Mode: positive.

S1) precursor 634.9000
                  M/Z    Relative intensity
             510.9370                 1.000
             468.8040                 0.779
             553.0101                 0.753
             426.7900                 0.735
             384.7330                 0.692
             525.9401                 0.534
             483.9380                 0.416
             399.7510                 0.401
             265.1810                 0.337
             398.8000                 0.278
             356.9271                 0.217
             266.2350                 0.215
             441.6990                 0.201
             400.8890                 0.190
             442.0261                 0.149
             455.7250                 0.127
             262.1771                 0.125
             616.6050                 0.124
Likely inorganic or metal-containing ion. Estimated probability 0.65. Observed at 32.9 min.

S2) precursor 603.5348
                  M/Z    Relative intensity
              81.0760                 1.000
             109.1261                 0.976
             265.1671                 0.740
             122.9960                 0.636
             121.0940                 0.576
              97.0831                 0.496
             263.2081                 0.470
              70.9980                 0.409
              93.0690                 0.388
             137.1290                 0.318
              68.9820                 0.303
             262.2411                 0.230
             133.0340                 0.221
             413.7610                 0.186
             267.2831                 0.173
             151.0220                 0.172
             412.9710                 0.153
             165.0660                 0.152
Best ion formula, uncertain: C39H71O4+. Observed at 32.9 min.

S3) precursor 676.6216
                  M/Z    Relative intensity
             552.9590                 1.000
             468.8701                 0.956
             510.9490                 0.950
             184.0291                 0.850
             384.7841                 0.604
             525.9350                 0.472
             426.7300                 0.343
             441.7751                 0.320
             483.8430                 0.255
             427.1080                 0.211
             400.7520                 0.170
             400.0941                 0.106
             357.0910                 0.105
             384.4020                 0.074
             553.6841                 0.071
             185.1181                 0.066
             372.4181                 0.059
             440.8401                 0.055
Likely inorganic or metal-containing ion. Estimated probability 0.65. Observed at 32.9 min.

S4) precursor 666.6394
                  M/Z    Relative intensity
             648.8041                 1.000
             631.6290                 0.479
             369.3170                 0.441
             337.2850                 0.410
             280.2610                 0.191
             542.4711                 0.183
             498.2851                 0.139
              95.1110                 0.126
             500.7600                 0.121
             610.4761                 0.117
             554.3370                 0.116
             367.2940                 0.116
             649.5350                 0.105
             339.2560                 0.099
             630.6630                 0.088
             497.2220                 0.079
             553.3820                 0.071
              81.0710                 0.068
Best ion formula, uncertain: C42H84NO4+. Some main peaks are unassigned, so the spectrum may be mixed. Observed at 32.9 min.

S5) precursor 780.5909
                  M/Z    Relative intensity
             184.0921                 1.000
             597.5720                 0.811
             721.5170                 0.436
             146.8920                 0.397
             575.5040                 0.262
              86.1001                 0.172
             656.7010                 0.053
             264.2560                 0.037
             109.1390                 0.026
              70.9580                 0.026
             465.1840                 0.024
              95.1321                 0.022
Best ion formula, uncertain: C45H83NO7P+. Observed at 32.9 min.

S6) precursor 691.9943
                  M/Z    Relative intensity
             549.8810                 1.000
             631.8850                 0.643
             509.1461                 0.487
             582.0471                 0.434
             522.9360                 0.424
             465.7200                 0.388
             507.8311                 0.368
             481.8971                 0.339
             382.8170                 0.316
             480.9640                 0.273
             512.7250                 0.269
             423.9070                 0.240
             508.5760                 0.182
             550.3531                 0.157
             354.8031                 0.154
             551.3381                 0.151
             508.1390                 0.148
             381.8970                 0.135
Likely inorganic or metal-containing ion. Estimated probability 0.65. Observed at 32.9 min.

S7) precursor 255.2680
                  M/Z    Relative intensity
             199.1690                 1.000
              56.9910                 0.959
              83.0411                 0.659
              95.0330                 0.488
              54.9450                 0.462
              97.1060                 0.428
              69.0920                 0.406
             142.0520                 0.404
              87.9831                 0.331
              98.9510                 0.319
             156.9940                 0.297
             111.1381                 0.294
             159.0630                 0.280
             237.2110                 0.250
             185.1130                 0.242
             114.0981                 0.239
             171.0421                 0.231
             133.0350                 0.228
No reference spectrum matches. No confident formula. Observed at 32.9 min.

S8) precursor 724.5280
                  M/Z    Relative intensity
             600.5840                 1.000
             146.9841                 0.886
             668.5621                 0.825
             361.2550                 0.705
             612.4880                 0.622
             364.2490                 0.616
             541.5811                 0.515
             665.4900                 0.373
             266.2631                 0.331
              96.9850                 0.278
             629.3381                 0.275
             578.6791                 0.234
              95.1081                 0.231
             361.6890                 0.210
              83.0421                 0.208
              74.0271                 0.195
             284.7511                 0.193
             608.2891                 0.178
Best ion formula, uncertain: C41H75NO7P+. Observed at 33.0 min.

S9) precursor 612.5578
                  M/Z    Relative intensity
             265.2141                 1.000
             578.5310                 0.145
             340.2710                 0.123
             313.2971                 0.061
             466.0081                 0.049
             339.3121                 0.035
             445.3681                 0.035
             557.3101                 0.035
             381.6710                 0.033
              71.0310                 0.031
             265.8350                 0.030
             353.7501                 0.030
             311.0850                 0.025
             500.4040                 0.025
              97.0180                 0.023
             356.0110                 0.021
Best ion formula, uncertain: C37H74NO5+. A better scan would help confirm this. Observed at 33.0 min.

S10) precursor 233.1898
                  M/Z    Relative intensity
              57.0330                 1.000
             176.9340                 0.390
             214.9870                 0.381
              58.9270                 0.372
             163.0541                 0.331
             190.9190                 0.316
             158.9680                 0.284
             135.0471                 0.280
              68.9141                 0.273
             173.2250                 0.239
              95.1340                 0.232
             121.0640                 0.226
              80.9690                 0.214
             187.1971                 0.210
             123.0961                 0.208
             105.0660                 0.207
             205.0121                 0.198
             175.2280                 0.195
Best ion formula, uncertain: C16H25O+. Observed at 33.0 min.

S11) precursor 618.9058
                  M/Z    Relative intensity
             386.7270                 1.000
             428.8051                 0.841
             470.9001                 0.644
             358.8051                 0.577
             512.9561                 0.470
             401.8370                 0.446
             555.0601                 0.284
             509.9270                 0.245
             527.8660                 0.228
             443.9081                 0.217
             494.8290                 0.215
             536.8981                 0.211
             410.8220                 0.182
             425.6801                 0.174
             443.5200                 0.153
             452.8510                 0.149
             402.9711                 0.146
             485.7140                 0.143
Likely inorganic or metal-containing ion. Estimated probability 0.65. Observed at 33.0 min.

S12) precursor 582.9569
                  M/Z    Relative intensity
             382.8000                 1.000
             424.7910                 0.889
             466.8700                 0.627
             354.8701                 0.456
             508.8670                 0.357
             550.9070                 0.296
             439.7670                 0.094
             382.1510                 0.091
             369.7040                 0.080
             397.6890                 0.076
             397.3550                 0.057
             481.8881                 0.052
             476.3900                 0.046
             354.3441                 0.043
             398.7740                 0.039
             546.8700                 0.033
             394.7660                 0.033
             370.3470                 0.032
Likely inorganic or metal-containing ion. Estimated probability 0.65. Observed at 33.0 min.

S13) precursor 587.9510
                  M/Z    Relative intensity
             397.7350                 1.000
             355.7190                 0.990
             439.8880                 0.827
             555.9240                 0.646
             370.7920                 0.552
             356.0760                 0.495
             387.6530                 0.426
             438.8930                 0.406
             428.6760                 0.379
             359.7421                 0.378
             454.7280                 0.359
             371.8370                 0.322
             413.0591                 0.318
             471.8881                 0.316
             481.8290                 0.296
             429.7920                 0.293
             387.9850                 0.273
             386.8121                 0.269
Likely inorganic or metal-containing ion. Estimated probability 0.65. Observed at 33.0 min.

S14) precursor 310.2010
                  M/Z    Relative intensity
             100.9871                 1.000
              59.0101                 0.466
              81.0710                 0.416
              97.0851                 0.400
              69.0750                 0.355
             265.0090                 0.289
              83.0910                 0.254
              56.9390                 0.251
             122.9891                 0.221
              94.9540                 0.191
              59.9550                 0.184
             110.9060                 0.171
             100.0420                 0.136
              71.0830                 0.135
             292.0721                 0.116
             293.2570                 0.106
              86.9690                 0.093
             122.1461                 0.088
Best ion formula, uncertain: C17H28NO4+. Observed at 33.0 min.

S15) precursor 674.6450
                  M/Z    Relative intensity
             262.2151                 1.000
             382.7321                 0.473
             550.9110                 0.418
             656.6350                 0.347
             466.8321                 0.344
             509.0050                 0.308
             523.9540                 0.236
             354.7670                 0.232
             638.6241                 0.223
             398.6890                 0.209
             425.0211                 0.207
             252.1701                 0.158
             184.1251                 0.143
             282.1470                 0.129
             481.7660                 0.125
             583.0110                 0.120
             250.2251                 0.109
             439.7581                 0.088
Best ion formula, uncertain: C44H84NO3+. Some main peaks are unassigned, so the spectrum may be mixed. Observed at 33.1 min.

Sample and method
Source: Homo sapiens
Mass spectrometer: Orbitrap Eclipse
Material: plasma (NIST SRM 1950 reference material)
Method: MS/MS in quadrupole linear ion trap
Project: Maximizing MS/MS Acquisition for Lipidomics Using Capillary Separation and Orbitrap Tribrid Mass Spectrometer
